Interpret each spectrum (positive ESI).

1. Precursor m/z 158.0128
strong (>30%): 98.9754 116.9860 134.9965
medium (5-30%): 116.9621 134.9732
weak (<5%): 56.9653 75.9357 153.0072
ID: Probably not a sample metabolite as such: calcium adduct ion, CaC4H8NO3+. It comes off at 1.0 min.

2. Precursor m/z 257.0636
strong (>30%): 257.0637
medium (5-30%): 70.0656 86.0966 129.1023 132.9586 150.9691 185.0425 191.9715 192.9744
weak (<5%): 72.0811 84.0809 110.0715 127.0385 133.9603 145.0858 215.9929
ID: Low-mass fragments fit 145.0858 C7H13O3+, 110.0715 C5H8N3+, 70.0656 C4H8N+. Commonly read as 110.0715 (histidine immonium), 70.0656 (proline immonium), though other structures fit. It comes off at 0.7 min.

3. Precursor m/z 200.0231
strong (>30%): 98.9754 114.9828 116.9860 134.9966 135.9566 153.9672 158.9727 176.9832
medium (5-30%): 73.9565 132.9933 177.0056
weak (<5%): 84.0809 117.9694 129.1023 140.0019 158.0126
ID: Reads as inorganic or metal-containing ion. It comes off at 1.0 min.

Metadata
Source given for the study: 818|Bacteroides thetaiotaomicron
Acquired on: Q Exactive
Preparation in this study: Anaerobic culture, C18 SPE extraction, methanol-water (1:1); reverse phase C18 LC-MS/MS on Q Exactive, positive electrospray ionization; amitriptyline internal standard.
Sample: time: 0 h; extract: C18 SPE, methanol-water (1:1); treatment: Pickles extract; medium: PSB; method: C18 reverse phase, positive mode, Q Exactive
Title: Bacteroides thetaiotaomicron and burger ingredients
